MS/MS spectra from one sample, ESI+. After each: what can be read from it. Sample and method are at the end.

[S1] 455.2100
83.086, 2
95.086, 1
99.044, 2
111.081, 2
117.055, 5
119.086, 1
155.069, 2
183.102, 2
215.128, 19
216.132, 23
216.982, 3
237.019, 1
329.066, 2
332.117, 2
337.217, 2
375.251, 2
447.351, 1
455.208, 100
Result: Low-mass fragments fit 119.086 C9H11+, 117.055 C5H9O3+, 111.081 C7H11O+, 99.044 C5H7O2+, 83.086 C6H11+. Elutes at 8.3 min.

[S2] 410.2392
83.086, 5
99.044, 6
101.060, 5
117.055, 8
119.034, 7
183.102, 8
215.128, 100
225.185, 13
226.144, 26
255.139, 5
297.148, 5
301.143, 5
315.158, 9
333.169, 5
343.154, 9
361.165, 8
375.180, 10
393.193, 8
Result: Ranked ion formulas (unconfirmed): C18H36NO9+ (score 0.13, explains 50%). Low-mass fragments fit 119.034 C4H7O4+, 117.055 C5H9O3+, 99.044 C5H7O2+. Elutes at 8.3 min.

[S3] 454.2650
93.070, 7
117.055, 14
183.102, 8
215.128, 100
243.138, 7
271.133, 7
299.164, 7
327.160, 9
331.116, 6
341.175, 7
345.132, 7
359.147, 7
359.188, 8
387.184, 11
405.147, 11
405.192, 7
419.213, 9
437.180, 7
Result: Low-mass fragments fit 117.055 C5H9O3+, 93.070 C7H9+. Elutes at 8.3 min.

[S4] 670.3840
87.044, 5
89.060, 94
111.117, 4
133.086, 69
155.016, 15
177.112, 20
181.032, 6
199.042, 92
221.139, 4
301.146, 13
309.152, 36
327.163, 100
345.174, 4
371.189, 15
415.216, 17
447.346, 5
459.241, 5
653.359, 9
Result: Best ion formula, uncertain: C31H60NO12S+. Elutes at 8.3 min.

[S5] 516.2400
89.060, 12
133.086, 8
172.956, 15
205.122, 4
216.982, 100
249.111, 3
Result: Low-mass fragments fit 133.086 C6H13O3+, 89.060 C4H9O2+. Elutes at 8.3 min.

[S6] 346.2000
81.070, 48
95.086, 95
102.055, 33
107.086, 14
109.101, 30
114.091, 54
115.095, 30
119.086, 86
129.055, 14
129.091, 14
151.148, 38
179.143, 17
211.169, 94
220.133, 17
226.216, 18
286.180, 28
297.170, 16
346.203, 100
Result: Ranked ion formulas (unconfirmed): C20H28NO4+ (score 0.33, explains 88%). Mass differences fit C2H4O2 to 286.180. Low-mass fragments fit 151.148 C11H19+, 119.086 C9H11+, 114.091 C6H12NO+, 95.086 C7H11+, 81.070 C6H9+. Elutes at 9.0 min.

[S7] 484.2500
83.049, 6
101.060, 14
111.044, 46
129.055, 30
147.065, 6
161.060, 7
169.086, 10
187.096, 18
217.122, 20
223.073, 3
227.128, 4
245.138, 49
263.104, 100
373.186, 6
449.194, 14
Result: Low-mass fragments fit 129.055 C6H9O3+, 111.044 C6H7O2+, 101.060 C5H9O2+, 83.049 C5H7O+. Elutes at 9.5 min.

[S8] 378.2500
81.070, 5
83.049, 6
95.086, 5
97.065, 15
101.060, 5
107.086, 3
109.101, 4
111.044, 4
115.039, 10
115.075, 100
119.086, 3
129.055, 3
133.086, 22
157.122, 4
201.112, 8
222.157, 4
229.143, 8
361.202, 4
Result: Ranked ion formulas (unconfirmed): C18H36NO7+ (score 0.16, explains 90%). Low-mass fragments fit 133.086 C6H13O3+, 115.075 C6H11O2+, 115.039 C5H7O3+, 97.065 C6H9O+, 83.049 C5H7O+. Often a marker: 133.086 (polyethylene glycol unit); isomers are possible. Elutes at 9.7 min.

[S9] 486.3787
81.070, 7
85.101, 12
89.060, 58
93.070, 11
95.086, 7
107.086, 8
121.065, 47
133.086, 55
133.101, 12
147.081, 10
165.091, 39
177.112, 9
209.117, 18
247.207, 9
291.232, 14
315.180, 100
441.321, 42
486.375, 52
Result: Ranked ion formulas (unconfirmed): C27H52NO6+ (score 0.84, explains 93%). Mass differences fit C2H7N to 441.321. Low-mass fragments fit 133.101 C10H13+, 133.086 C6H13O3+, 121.065 C8H9O+, 89.060 C4H9O2+, 85.101 C6H13+. Often a marker: 133.086 (polyethylene glycol unit), 89.060 (polyethylene glycol unit); isomers are possible. Elutes at 10.7 min.

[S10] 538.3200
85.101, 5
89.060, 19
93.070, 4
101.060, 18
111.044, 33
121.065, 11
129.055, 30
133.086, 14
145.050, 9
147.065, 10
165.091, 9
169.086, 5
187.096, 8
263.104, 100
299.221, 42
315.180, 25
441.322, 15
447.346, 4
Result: Low-mass fragments fit 133.086 C6H13O3+, 129.055 C6H9O3+, 111.044 C6H7O2+, 101.060 C5H9O2+, 89.060 C4H9O2+. Often a marker: 89.060 (polyethylene glycol unit); isomers are possible. Elutes at 11.1 min.

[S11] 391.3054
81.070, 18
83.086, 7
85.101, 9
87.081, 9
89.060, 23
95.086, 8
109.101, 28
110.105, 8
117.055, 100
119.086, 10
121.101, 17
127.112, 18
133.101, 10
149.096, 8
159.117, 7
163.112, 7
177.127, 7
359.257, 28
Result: Ranked ion formulas (unconfirmed): C21H43O6+ (score 0.74, explains 89%). The first would be C21H42O6 as [M+H]+. If C21H43O6+: main product ions: 117.055 C5H9O3+, 109.101 C8H13+. Elutes at 11.2 min.

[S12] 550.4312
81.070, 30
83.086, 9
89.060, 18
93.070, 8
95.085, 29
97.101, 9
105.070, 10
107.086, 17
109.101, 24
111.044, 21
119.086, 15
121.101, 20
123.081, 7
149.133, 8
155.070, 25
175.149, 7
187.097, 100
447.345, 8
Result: Ranked ion formulas (unconfirmed): C29H60NO8+ (score 0.70, explains 93%). The first would be C29H56O8 as [M+NH4]+. Low-mass fragments fit 155.070 C8H11O3+, 111.044 C6H7O2+, 109.101 C8H13+, 95.085 C7H11+, 81.070 C6H9+. Elutes at 11.7 min.

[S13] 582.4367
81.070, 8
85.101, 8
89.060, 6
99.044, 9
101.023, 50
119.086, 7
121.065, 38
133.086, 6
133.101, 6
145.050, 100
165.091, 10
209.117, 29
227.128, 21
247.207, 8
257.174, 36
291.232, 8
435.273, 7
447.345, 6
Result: Low-mass fragments fit 121.065 C8H9O+, 101.023 C4H5O3+, 99.044 C5H7O2+, 85.101 C6H13+, 81.070 C6H9+. Elutes at 12.0 min.

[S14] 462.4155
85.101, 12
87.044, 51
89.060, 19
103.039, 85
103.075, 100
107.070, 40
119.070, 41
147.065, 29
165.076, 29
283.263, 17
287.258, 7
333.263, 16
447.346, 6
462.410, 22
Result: Likely formula C26H52O5 ([M+NH4]+, ion C26H56NO5+). Elutes at 12.7 min.

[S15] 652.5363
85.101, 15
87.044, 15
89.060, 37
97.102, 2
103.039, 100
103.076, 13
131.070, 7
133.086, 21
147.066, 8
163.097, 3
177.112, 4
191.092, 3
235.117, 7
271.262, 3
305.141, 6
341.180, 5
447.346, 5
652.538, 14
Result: Ranked ion formulas (unconfirmed): C35H74NO9+ (score 0.38, explains 96%). Low-mass fragments fit 133.086 C6H13O3+, 103.039 C4H7O3+, 89.060 C4H9O2+, 87.044 C4H7O2+, 85.101 C6H13+. Often a marker: 133.086 (polyethylene glycol unit), 89.060 (polyethylene glycol unit); isomers are possible. Elutes at 12.8 min.

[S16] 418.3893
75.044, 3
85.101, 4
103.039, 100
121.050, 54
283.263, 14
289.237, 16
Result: Best ion formula, uncertain: C24H52NO4+. Elutes at 12.9 min.
Structure candidates for C24H48O4 [M+NH4]+, most likely first: tert-butyl 2-(2-hexadecoxyethoxy)acetate, CCCCCCCCCCCCCCCCOCCOCC(=O)OC(C)(C)C, p=0.08; 2-ethoxy-3-octadecoxybutanoic acid, CCCCCCCCCCCCCCCCCCOC(C)C(OCC)C(=O)O, p=0.03; not listed, p=0.89

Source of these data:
Source given for the study: environmental samples
Instrument: Q Exactive
Preparation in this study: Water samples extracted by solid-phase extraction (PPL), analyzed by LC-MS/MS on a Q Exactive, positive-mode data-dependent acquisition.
Setting: coral reef, Moorea
Material: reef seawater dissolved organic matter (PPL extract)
Extract: solid-phase extraction (PPL)
Study: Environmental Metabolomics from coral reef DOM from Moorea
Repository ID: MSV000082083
